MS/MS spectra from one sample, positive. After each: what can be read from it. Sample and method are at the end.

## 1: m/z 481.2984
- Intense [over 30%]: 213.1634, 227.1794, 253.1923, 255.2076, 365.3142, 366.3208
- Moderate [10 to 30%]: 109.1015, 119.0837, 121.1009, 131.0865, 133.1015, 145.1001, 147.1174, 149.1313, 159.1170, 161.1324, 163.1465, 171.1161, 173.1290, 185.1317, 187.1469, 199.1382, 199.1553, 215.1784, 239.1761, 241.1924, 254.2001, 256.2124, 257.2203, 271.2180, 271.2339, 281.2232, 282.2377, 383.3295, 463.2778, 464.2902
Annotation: Likely formula C27H48O7S ([M+H-2H2O]+, ion C27H45O5S+). Class: Steroids and steroid derivatives. tR 326 s.
Peaks: 383.3295 C27H43O+ (H2O4S lost) | 281.2232 C21H29+ | 255.2076 C19H27+ | 253.1923 C19H25+ | 241.1924 C18H25+ | 239.1761 C18H23+ | 215.1784 C16H23+ | 213.1634 C16H21+ | 187.1469 C14H19+ | 185.1317 C14H17+ | 171.1161 C13H15+ | 163.1465 C12H19+ | 161.1324 C12H17+ | 159.1170 C12H15+ | 149.1313 C11H17+ | 147.1174 C11H15+ | 145.1001 C11H13+ | 133.1015 C10H13+ | 121.1009 C9H13+ | 119.0837 C9H11+ | 109.1015 C8H13+

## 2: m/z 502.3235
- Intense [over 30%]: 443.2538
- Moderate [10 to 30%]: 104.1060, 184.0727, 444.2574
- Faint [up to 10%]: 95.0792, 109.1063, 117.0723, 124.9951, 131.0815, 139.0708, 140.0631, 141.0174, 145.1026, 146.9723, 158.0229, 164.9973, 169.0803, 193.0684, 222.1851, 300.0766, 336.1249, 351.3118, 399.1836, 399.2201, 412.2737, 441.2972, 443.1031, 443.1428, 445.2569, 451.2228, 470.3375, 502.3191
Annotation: Likely formula C24H50NO6P ([M+Na]+, ion C24H50NNaO6P+). Class: Glycerophospholipids. tR 341 s.
Peaks: 502.3191 C24H50NNaO6P+ precursor | 443.2538 C21H41NaO6P+ (C3H9N lost) | 104.1060 C5H14NO+

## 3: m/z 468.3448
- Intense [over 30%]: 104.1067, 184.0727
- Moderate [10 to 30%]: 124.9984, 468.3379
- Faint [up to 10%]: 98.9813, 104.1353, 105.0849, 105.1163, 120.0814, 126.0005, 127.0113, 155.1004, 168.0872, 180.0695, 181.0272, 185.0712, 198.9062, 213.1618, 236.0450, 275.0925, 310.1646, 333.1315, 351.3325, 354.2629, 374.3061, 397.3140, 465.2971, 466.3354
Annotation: A weak lead: LPC O-15:0, C23H50NO6P, [M+H]+. tR 342 s.
Peaks: 124.9984 C2H6O4P+ | 104.1067 C5H14NO+

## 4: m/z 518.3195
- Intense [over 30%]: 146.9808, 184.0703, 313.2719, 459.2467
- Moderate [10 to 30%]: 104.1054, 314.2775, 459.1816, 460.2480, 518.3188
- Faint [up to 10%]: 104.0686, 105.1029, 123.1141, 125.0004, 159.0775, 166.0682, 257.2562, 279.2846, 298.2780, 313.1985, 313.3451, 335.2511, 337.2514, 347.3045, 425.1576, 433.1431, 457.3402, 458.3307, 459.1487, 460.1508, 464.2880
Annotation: A weak lead: LPC 16:0, C24H50NO7P, [M+Na]+. tR 351 s.
Peaks: 518.3188 C24H50NNaO7P+ precursor | 459.2467 C21H41NaO7P+ (C3H9N lost) | 313.3451 C21H45O+ | 313.2719 C19H37O3+ | 146.9808 C2H5NaO4P+ | 104.1054 C5H14NO+

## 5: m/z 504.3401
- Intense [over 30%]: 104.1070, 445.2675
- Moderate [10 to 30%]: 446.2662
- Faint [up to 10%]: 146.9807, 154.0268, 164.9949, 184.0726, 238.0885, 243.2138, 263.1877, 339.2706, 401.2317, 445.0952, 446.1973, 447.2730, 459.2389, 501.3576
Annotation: A weak lead: LPC O-16:0, C24H52NO6P, [M+Na]+. tR 360 s.
Peaks: 446.2662 C20H42NNaO6P+ (C4H10 lost) | 445.2675 C21H43NaO6P+ (C3H9N lost) | 146.9807 C2H5NaO4P+ | 104.1070 C5H14NO+

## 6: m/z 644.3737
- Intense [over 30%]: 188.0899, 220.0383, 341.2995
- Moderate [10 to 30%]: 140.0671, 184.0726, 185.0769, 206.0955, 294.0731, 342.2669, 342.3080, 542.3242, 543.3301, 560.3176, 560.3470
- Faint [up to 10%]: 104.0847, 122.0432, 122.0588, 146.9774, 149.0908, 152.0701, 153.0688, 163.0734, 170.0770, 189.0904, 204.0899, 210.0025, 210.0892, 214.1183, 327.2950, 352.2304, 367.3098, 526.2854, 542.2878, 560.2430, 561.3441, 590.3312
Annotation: Ion formula probably C29H59NO12P+. tR 374 s.
Ranked candidates for C29H58NO12P [M+H]+: CCCCCCCCCCCCCCCCCC(=O)OC(CO)COP(=O)(O)OCCNCC1(O)OCC(O)C(O)C1O 0.23 | CCCCCCCCCCCCCCCCCC(=O)OCC(O)COP(=O)(O)OCCNCC1(O)OCC(O)C(O)C1O 0.17 | none of these 0.60
Peaks: 590.3312 C25H53NO12P+ (C4H6 lost) | 560.3176 C24H51NO11P+ (C5H8O lost) | 542.2878 C27H45NO8P+ | 352.2304 C16H34NO7+ | 341.2995 C21H41O3+ | 214.1183 C7H21NO4P+ | 188.0899 C8H14NO4+ | 184.0726 C5H15NO4P+ | 163.0734 C10H11O2+ | 153.0688 C12H9+ | 152.0701 C8H10NO2+ | 122.0588 C7H8NO+ | 122.0432 C3H8NO4+

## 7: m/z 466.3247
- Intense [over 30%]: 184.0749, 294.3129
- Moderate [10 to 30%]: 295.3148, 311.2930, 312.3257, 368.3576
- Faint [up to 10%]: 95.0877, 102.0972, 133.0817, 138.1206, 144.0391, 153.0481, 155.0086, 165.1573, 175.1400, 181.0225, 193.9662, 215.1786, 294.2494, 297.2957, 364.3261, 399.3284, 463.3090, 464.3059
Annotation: Likely formula C23H48NO6P ([M+H]+, ion C23H49NO6P+). Class: Glycerophospholipids. tR 394 s.
Peaks: 312.3257 C20H42NO+ | 311.2930 C20H39O2+ | 294.3129 C20H40N+ | 215.1786 C16H23+ | 155.0086 C3H8O5P+

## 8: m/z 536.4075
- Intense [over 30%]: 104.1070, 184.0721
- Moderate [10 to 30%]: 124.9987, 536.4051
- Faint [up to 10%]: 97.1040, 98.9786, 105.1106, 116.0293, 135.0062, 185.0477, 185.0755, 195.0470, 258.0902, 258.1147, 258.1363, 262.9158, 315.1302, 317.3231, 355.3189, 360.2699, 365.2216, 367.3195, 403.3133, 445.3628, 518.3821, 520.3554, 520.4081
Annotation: A weak lead: LPC O-20:1, C28H58NO6P, [M+H]+. tR 398 s.
Peaks: 536.4051 C28H59NO6P+ precursor | 184.0721 C5H15NO4P+ | 124.9987 C2H6O4P+ | 104.1070 C5H14NO+

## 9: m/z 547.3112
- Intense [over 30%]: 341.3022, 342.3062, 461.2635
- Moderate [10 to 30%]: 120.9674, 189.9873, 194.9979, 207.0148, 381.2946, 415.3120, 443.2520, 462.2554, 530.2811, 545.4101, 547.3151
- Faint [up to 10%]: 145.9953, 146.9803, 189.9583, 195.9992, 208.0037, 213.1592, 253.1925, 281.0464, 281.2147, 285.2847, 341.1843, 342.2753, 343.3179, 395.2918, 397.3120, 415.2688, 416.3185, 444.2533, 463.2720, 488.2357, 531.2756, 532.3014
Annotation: Mass differences fit NH3 to 530.2811. Tentative formulas, best first: C28H43N4O7+ (88% of fragment height). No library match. tR 431 s.

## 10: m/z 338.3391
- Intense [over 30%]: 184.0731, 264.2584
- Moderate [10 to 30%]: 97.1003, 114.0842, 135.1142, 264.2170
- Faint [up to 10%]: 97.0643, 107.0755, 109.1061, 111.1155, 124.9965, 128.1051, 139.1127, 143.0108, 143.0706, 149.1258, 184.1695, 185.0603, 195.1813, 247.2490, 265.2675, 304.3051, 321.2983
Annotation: Fragments with one fitting formula: 139.1127 C9H15O+, 111.1155 C8H15+, 97.1003 C7H13+. No formula scored well. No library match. tR 504 s.

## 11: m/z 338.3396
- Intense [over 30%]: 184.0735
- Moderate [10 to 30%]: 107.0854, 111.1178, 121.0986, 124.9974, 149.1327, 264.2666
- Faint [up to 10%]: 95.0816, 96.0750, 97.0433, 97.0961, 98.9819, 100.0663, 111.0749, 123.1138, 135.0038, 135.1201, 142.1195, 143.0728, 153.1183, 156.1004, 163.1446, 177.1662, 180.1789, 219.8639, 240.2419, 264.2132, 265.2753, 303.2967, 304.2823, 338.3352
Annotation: Tentative formulas, best first: C22H44NO+ (46% of fragment height). If right, neutral C22H43NO, [M+H]+. Assuming C22H44NO+: fragments: 264.2666 C18H34N+, 149.1327 C11H17+, 111.1178 C8H15+, 107.0854 C8H11+. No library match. tR 506 s.

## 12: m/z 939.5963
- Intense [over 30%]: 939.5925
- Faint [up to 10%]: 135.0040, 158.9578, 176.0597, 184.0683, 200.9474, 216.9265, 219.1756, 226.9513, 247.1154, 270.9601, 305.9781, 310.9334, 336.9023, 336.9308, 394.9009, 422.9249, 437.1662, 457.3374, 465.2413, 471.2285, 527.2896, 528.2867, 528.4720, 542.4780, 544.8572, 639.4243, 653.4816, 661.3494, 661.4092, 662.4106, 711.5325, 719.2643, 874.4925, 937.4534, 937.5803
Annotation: Ion formula probably C49H89NaO13P+. This scan alone may not settle the call. tR 517 s.

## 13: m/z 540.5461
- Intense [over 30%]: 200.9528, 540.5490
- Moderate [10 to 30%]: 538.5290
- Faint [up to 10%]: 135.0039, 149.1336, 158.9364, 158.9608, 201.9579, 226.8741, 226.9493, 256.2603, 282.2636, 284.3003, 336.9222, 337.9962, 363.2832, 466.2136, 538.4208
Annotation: Likely inorganic or metal-containing ion. tR 522 s.

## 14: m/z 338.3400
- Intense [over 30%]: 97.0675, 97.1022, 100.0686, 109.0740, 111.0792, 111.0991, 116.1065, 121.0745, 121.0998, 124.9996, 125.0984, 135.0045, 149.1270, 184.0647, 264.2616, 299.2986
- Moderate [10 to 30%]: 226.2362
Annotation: Ion formula probably C22H44NO+. This scan alone may not settle the call. Some main peaks are unassigned, so the spectrum may be mixed. tR 524 s.

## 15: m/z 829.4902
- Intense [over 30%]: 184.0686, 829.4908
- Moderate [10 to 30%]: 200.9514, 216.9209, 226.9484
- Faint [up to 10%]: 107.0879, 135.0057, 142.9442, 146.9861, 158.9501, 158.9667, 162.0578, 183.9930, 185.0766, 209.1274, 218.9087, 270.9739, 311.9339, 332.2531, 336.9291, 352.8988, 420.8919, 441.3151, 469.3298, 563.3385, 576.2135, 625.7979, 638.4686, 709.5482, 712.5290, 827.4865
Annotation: Ion formula probably C45H75NaO10P+. Another ion of the same compound would help confirm this. tR 532 s.

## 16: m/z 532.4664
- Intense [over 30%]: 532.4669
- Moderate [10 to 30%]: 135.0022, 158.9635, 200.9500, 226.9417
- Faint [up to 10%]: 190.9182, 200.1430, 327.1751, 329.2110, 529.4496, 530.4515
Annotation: The ion is C32H63NNaO3+. Another ion of the same compound would help confirm this. tR 537 s.

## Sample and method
Source given for the study: animalia
Mass spectrometer: maXis
Preparation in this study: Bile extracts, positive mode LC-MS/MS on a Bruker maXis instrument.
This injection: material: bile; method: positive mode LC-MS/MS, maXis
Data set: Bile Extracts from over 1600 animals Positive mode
Keywords: Bile Acids, Animals, Bile Salts
MassIVE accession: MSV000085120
